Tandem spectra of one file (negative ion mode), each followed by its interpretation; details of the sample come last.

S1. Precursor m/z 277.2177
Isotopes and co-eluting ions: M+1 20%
50.9520 ... 3%
59.0139 ... 4% = C2H3O2-
82.1176 ... 2%
147.0816 ... 4% = C10H11O-
186.9119 ... 3%
228.7805 ... 3%
233.1917 ... 8% = C16H25O- (C2H4O lost)
233.2059 ... 3%
277.2179 ... 100% = precursor
ID: Ion formula probably C18H29O2-. Observed at 594 s. CE 40.

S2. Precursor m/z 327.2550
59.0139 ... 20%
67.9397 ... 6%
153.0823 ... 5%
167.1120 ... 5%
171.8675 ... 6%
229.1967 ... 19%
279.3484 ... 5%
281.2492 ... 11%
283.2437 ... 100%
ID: Ion formula probably C19H35O4-. This spectrum alone may not be enough to confirm it. The spectrum may be mixed. Observed at 625 s. CE 40.

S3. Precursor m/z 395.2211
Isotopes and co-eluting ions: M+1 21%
59.0139 ... 10% = C2H3O2-
78.9592 ... 9%
208.9786 ... 6%
228.9760 ... 4%
229.1970 ... 5% = C17H25-
268.7380 ... 4%
283.2434 ... 50% = C21H31-
296.7488 ... 4%
303.8073 ... 6%
327.2336 ... 100% = C22H31O2- (CHNaO2 lost)
377.9247 ... 5%
395.2214 ... 43% = precursor
ID: Tentatively the lipid FA 22:6 (C22H32O2, [M-H+HCOONa]-). Another ion of the same compound would help confirm this. Observed at 600 s. CE 40.

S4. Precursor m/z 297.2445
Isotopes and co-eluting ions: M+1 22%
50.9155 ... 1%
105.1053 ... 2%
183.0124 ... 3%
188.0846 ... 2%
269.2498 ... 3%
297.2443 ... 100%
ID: Ion formula probably C18H33O3-. Observed at 599 s. CE 40.

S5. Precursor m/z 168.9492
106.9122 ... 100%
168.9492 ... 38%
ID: Reads as inorganic or metal-containing ion. Observed at 626 s. CE 40.

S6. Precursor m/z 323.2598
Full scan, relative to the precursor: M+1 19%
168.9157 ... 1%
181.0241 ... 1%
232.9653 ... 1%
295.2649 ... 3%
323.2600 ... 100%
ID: Ion formula C20H35O3-; adduct and structure open. Observed at 604 s. CE 40.

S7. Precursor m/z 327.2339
56.9999 ... 4%
59.0139 ... 24% = C2H3O2-
67.0282 ... 4%
75.9630 ... 4%
173.9376 ... 4%
190.2093 ... 4%
229.1969 ... 12% = C17H25- (C5H6O2 lost)
249.1870 ... 4% = C16H25O2- (C6H6 lost)
260.8836 ... 6%
281.2496 ... 15%
283.2437 ... 58% = C21H31- (CO2 lost)
285.9010 ... 4%
327.2337 ... 100% = precursor
ID: Ion C22H31O2-, likely [M-H]- of C22H32O2; structure open. Likely class: Fatty Acyls. The spectrum may be mixed. Observed at 625 s. CE 40.

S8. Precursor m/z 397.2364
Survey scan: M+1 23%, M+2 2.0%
59.0139 ... 5% = C2H3O2-
285.2593 ... 9% = C21H33-
329.2495 ... 100% = C22H33O2- (CHNaO2 lost)
397.2371 ... 44% = precursor
ID: Likely the lipid FA 22:5 (C22H34O2, [M-H+HCOONa]-). Another ion of the same compound would help confirm this. Observed at 608 s. CE 40.

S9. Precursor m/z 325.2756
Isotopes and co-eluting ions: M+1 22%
59.0139 ... 100% = C2H3O2-
183.0127 ... 21%
325.2756 ... 83% = precursor
ID: Ion C20H37O3-, likely [M-H]- of C20H38O3; structure open. Observed at 608 s. CE 40.

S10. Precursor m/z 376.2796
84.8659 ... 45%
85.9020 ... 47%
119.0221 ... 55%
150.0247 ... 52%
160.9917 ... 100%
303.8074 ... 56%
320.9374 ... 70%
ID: Ion formula probably C20H39O6-. What was isolated is the M+1 isotope of that ion. Observed at 612 s. CE 40.

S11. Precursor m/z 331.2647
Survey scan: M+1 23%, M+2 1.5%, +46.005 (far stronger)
59.0139 ... 3% = C2H3O2-
71.0139 ... 1% = C3H3O2-
76.9702 ... 1%
233.2283 ... 1% = C17H29- (C5H6O2 lost)
287.2749 ... 3% = C21H35- (CO2 lost)
295.2470 ... 2%
313.2571 ... 3%
331.2654 ... 100% = precursor
ID: Ion formula probably C22H35O2-. Observed at 623 s. CE 40.

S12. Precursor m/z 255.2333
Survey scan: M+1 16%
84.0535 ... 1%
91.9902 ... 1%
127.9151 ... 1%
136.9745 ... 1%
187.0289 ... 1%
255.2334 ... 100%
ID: Ion formula probably C16H31O2-. Observed at 626 s. CE 40.

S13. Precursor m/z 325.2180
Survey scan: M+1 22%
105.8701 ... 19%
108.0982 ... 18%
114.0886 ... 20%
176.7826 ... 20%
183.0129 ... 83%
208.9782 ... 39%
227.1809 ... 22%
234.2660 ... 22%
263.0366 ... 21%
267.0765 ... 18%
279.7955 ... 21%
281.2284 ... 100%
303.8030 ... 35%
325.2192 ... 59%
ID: Ion formula probably C22H29O2-. Observed at 589 s. CE 40.

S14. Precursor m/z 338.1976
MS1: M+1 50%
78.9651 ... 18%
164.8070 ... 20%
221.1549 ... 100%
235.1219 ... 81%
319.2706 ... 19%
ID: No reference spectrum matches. Formula: undetermined. Observed at 612 s. CE 40.

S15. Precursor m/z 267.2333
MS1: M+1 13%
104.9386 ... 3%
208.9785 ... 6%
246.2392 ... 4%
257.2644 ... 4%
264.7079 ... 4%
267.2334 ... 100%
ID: Ion formula probably C17H31O2-. Observed at 612 s. CE 40.

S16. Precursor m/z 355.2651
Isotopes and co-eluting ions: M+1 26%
59.0139 ... 6% = C2H3O2-
73.9613 ... 1%
78.1089 ... 1%
83.0503 ... 1% = C5H7O-
109.9865 ... 1%
111.8898 ... 1%
257.2281 ... 2% = C19H29- (C5H6O2 lost)
311.2751 ... 20% = C23H35- (CO2 lost)
334.6935 ... 1%
355.2650 ... 100% = precursor
ID: Tentatively the lipid FA 24:6 (C24H36O2, [M-H]-). Observed at 622 s. CE 40.

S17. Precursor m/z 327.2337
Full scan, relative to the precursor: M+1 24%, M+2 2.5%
63.0335 ... 18%
94.9809 ... 20%
121.1026 ... 26% = C9H13-
135.1183 ... 79% = C10H15-
142.9487 ... 20%
175.1496 ... 25% = C13H19-
177.0539 ... 22%
203.0757 ... 19%
206.1773 ... 18%
229.1966 ... 88% = C17H25- (C5H6O2 lost)
278.1016 ... 18%
283.2432 ... 80% = C21H31- (CO2 lost)
303.9071 ... 20%
327.2347 ... 100% = precursor
ID: Tentatively the lipid FA 22:6 (C22H32O2, [M-H]-). Observed at 593 s. CE 40.

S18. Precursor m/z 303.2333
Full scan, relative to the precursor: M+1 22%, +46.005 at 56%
59.0138 ... 6% = C2H3O2-
77.0889 ... 1%
86.9229 ... 2%
99.9259 ... 2%
101.0826 ... 2%
139.8279 ... 1%
160.9918 ... 2%
205.1969 ... 2% = C15H25- (C5H6O2 lost)
222.8504 ... 2%
259.2302 ... 2%
259.2429 ... 11% = C19H31- (CO2 lost)
259.9094 ... 2%
303.2335 ... 100% = precursor
ID: Ion C20H31O2-, likely [M-H]- of C20H32O2; structure open. Likely class: Fatty Acyls. Observed at 625 s. CE 40.

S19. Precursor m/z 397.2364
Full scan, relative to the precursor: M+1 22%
59.0139 ... 11% = C2H3O2-
115.8881 ... 4%
208.9754 ... 8%
231.2133 ... 6% = C17H27-
285.2589 ... 27% = C21H33-
303.7959 ... 9%
329.2494 ... 100% = C22H33O2- (CHNaO2 lost)
397.2371 ... 36% = precursor
ID: Likely the lipid FA 22:5 (C22H34O2, [M-H+HCOONa]-). Another ion of the same compound would help confirm this. Observed at 615 s. CE 40.

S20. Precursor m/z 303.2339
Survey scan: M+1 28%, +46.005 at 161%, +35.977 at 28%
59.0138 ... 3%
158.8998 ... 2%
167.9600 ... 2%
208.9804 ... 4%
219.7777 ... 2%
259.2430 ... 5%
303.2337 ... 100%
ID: Ion C20H31O2-, likely [M-H]- of C20H32O2; structure open. Observed at 599 s. CE 40.

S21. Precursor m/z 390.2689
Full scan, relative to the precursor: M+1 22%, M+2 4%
79.9575 ... 25%
80.9654 ... 7% = HO3S-
106.9811 ... 9% = C2H3O3S-
124.0077 ... 5% = C2H6NO3S-
174.9712 ... 1%
390.2694 ... 100% = precursor
ID: [M-H]- of C20H41NO4S; a weak lead is Tau-C18:0, CCCCCCCCCCCCCCCCCC(=O)NCCS(=O)(=O)O or something close to it. Likely class: Fatty Acyls. Observed at 608 s. CE 40.
Chance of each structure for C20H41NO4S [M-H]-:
- Tau-C18:0, CCCCCCCCCCCCCCCCCC(=O)NCCS(=O)(=O)O, p=0.60
- something else, p=0.40

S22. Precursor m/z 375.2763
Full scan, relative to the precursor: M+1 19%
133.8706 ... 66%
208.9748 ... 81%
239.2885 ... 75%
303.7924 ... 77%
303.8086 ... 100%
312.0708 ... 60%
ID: Ion formula probably C20H39O6-. A better scan would help confirm this. Much of the strong signal is not assigned to this ion. Observed at 616 s. CE 40.

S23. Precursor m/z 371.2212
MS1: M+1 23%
59.0140 ... 7% = C2H3O2-
208.9782 ... 8%
259.2433 ... 8% = C19H31-
303.2337 ... 100% = C20H31O2- (CHNaO2 lost)
303.8061 ... 7%
371.2214 ... 31% = precursor
ID: Likely the lipid FA 20:4 (C20H32O2, [M-H+HCOONa]-). Another ion of the same compound would help confirm this. Observed at 604 s. CE 40.

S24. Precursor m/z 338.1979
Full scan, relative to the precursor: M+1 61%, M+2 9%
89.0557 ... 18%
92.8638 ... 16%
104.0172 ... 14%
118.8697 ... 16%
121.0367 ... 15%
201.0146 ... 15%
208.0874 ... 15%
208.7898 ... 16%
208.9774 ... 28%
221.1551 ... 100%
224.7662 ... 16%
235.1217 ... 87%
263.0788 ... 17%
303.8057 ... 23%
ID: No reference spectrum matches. Formula: undetermined. Observed at 606 s. CE 40.

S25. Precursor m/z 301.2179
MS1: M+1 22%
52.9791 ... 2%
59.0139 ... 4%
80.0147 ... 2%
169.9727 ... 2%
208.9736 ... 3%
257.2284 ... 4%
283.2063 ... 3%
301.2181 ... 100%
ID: Ion C20H29O2-, likely [M-H]- of C20H30O2; structure open. Observed at 593 s. CE 40.

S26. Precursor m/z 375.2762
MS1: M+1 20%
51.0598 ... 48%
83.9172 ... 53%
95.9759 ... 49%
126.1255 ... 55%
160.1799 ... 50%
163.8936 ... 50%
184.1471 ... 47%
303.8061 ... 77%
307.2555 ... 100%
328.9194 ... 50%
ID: Ion formula probably C20H39O6-. A better scan would help confirm this. Much of the strong signal is not assigned to this ion. Observed at 620 s. CE 40.

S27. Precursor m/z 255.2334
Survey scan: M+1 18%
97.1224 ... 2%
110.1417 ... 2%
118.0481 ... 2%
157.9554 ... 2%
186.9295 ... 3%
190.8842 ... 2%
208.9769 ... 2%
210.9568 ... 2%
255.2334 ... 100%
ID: Ion formula probably C16H31O2-. Observed at 612 s. CE 40.

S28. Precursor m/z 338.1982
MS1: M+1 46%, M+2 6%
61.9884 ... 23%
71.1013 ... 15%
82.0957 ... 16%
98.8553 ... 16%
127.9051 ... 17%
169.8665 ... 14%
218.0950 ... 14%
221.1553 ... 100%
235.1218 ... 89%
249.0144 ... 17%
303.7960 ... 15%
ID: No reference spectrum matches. Formula: undetermined. Observed at 596 s. CE 40.

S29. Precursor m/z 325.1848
183.0127 ... 44% = C8H7O3S-
184.0208 ... 2%
279.2342 ... 5%
325.1850 ... 100% = precursor
ID: [M-H]- of C18H30O3S; a weak lead is 4-dodecan-6-ylbenzenesulfonic acid, CCCCCCC(CCCCC)c1ccc(S(=O)(=O)O)cc1 or something close to it. Likely class: Benzene and substituted derivatives. The spectrum may be mixed. Observed at 605 s. CE 40.
Chance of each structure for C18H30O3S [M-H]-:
- 4-dodecan-3-ylbenzenesulfonic acid, CCCCCCCCCC(CC)c1ccc(S(=O)(=O)O)cc1, p=0.30
- 4-dodecan-2-ylbenzenesulfonic acid, CCCCCCCCCCC(C)c1ccc(S(=O)(=O)O)cc1, p=0.09
- 4-dodecan-6-ylbenzenesulfonic acid, CCCCCCC(CCCCC)c1ccc(S(=O)(=O)O)cc1, p=0.03
- 4-(4,6,8-trimethylnonan-3-yl)benzenesulfonic acid, CCC(c1ccc(S(=O)(=O)O)cc1)C(C)CC(C)CC(C)C, p=0.03
- something else, p=0.55

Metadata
Species: Homo sapiens
MS platform: Thermo Q Exactive HF-X Orbitrap
Treatment: untreated control
Material: monocytes (cultured cells)
Method: reversed phase C18, negative mode
Sample metadata: chromatography: Reversed phase; ACQUITY UPLC BEH C18 (100 x 2.1mm,1.7um); sample source: Cultured cells
Dataset: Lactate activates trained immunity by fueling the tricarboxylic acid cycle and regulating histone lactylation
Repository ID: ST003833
